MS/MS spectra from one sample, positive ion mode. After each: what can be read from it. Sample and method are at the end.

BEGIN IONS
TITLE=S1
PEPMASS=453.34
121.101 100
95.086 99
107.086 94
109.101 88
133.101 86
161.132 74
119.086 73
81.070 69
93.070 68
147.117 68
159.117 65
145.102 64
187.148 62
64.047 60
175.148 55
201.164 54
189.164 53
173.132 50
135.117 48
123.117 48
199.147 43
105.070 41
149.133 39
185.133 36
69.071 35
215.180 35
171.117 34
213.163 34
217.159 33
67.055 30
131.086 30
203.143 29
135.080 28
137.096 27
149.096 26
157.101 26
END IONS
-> Small ions: 173.132 C13H17+, 171.117 C13H15+, 161.132 C12H17+, 159.117 C12H15+, 157.101 C12H13+, 149.133 C11H17+, 131.086 C10H11+, 119.086 C9H11+, 109.101 C8H13+, 107.086 C8H11+, 105.070 C8H9+, 95.086 C7H11+, 93.070 C7H9+, 81.070 C6H9+, 69.071 C5H9+, 67.055 C5H7+. No formula scored well. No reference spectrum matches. RT = 5.7 min

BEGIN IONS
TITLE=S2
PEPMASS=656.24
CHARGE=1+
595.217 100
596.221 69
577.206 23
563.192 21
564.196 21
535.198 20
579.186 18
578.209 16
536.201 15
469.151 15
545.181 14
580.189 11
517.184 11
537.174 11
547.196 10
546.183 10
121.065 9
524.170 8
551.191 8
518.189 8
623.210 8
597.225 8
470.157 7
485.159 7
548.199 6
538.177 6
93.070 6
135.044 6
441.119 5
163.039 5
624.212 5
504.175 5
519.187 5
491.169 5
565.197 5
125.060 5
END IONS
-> Small ions: 121.065 C8H9O+, 93.070 C7H9+. No formula scored well. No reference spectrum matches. RT = 5.6 min

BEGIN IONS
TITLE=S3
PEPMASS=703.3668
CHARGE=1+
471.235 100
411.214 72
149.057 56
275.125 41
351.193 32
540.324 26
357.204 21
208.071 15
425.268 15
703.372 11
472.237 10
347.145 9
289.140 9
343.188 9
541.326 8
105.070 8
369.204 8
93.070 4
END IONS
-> Small ions: 105.070 C8H9+. No formula scored well. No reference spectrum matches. RT = 5.6 min

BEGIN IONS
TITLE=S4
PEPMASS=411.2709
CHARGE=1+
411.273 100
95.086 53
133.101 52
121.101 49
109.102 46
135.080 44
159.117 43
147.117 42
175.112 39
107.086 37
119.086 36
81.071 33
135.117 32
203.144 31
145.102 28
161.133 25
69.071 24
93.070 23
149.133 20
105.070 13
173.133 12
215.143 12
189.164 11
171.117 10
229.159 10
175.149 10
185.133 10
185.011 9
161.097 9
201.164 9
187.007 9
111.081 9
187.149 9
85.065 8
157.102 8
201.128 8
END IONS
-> Small ions: 173.133 C13H17+, 171.117 C13H15+, 161.133 C12H17+, 159.117 C12H15+, 157.102 C12H13+, 149.133 C11H17+, 119.086 C9H11+, 111.081 C7H11O+, 109.102 C8H13+, 107.086 C8H11+, 105.070 C8H9+, 95.086 C7H11+, 93.070 C7H9+, 85.065 C5H9O+, 81.071 C6H9+, 69.071 C5H9+. No formula scored well. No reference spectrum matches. RT = 5.6 min

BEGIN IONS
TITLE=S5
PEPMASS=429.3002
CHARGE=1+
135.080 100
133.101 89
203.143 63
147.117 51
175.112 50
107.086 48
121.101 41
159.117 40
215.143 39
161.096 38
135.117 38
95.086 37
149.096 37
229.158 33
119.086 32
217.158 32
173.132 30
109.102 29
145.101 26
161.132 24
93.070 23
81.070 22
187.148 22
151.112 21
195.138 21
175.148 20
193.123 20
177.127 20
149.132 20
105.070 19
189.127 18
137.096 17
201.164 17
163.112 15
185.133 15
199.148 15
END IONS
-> Small ions: 173.132 C13H17+, 161.132 C12H17+, 159.117 C12H15+, 149.132 C11H17+, 137.096 C9H13O+, 119.086 C9H11+, 109.102 C8H13+, 107.086 C8H11+, 105.070 C8H9+, 95.086 C7H11+, 93.070 C7H9+, 81.070 C6H9+. No formula scored well. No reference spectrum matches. RT = 5.5 min

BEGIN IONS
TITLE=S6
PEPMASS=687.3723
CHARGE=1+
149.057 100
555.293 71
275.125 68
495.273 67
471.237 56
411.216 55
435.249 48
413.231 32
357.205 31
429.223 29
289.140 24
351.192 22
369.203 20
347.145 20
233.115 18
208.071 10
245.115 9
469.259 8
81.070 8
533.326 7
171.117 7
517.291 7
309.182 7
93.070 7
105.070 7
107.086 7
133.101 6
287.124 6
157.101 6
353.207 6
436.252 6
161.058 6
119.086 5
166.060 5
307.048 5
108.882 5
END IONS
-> Small ions: 171.117 C13H15+, 157.101 C12H13+, 119.086 C9H11+, 107.086 C8H11+, 105.070 C8H9+, 93.070 C7H9+, 81.070 C6H9+. No formula scored well. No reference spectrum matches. RT = 5.5 min

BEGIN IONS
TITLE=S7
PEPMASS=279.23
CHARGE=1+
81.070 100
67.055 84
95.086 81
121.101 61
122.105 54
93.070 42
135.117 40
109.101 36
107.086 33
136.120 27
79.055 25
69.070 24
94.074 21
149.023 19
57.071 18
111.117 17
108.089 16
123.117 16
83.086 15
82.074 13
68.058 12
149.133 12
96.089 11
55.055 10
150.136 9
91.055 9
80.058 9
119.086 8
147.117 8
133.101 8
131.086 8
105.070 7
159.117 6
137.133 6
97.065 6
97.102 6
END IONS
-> Small ions: 149.133 C11H17+, 137.133 C10H17+, 111.117 C8H15+, 97.102 C7H13+, 83.086 C6H11+, 79.055 C6H7+, 69.070 C5H9+, 67.055 C5H7+, 57.071 C4H9+, 55.055 C4H7+. No formula scored well. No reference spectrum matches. RT = 5.6 min

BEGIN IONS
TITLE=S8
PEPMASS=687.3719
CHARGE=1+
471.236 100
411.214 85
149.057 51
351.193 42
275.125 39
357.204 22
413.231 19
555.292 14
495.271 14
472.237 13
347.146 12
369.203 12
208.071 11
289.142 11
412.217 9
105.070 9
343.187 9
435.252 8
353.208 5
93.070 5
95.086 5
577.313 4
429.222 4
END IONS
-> Small ions: 105.070 C8H9+. No formula scored well. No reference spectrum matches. RT = 5.6 min

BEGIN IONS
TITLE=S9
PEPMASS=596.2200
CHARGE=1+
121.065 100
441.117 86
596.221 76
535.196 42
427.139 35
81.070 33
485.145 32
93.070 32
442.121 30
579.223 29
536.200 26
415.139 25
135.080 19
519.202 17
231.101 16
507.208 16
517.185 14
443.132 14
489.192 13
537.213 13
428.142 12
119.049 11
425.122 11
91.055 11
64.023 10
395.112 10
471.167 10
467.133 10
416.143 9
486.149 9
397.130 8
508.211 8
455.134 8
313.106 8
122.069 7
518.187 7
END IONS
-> Small ions: 121.065 C8H9O+, 93.070 C7H9+, 91.055 C7H7+, 81.070 C6H9+. No formula scored well. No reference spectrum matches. RT = 5.6 min

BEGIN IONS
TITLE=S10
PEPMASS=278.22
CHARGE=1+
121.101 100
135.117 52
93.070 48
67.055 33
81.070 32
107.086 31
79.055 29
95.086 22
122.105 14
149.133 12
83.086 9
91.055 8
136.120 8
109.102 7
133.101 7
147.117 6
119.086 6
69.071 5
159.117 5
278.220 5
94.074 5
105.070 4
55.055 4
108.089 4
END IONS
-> Tentatively the lipid FA 18:3;O (C18H30O3, [M+H-H2O]+). What was isolated is the M+1 isotope of that ion. RT = 5.6 min

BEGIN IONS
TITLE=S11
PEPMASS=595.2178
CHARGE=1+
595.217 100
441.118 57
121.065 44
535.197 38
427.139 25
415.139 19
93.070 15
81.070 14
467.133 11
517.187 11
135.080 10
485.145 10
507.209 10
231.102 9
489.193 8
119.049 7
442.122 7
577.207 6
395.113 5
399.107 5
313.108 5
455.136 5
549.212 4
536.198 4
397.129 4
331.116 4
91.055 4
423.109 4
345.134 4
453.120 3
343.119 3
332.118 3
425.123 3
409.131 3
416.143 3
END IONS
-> Small ions: 121.065 C8H9O+, 93.070 C7H9+, 91.055 C7H7+, 81.070 C6H9+. No formula scored well. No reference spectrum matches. RT = 5.5 min

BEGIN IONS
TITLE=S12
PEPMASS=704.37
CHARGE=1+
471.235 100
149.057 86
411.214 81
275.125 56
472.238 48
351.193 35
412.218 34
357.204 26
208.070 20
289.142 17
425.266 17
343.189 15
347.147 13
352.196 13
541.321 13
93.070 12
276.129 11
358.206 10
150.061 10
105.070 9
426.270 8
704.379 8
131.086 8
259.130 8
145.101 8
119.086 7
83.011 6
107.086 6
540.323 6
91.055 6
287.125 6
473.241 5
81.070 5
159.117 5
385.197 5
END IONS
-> Small ions: 159.117 C12H15+, 131.086 C10H11+, 119.086 C9H11+, 107.086 C8H11+, 105.070 C8H9+, 93.070 C7H9+, 91.055 C7H7+, 81.070 C6H9+. No formula scored well. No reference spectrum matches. RT = 5.6 min

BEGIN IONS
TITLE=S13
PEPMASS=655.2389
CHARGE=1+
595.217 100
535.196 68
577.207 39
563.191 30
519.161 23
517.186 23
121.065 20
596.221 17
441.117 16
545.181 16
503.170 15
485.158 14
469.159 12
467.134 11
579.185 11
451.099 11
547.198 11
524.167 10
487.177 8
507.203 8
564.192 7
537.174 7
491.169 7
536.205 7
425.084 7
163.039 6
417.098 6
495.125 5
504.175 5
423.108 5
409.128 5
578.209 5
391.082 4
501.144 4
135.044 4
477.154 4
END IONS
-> Small ions: 121.065 C8H9O+. No formula scored well. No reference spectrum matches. RT = 5.5 min

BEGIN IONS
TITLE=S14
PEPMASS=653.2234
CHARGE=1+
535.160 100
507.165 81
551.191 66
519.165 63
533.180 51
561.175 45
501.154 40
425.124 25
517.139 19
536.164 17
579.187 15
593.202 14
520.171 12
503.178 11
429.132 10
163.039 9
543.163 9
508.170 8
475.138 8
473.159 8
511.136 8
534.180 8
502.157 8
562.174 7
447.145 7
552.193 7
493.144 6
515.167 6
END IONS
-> No formula scored well. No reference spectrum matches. RT = 5.5 min

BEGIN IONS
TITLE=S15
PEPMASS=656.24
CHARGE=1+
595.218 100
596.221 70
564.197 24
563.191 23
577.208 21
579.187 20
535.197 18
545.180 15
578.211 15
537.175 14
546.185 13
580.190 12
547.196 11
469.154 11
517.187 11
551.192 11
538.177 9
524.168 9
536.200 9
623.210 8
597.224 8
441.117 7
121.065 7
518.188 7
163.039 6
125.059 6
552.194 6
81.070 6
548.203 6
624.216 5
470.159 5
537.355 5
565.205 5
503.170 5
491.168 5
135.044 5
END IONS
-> Small ions: 81.070 C6H9+. No formula scored well. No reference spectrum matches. RT = 5.7 min

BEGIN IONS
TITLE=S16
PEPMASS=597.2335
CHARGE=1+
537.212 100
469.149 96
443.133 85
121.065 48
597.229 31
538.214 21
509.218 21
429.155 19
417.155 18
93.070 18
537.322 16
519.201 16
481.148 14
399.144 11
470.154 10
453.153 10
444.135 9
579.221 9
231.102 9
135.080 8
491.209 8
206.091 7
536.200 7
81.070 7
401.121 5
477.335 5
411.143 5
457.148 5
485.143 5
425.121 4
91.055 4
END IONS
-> Small ions: 121.065 C8H9O+, 93.070 C7H9+, 81.070 C6H9+. No formula scored well. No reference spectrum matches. RT = 5.7 min

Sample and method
Organism or sample type: Euphorbiaceae
Acquired on: Q-Exactive Plus
Preparation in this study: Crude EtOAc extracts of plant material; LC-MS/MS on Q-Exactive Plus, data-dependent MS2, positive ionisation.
Method: Q-Exactive Plus, ddMS2, positive mode
Extract: ethyl acetate
Material: plant crude extract
Setting: New Caledonia
Title: New Caledonian Euphorbiaceae part2
Repository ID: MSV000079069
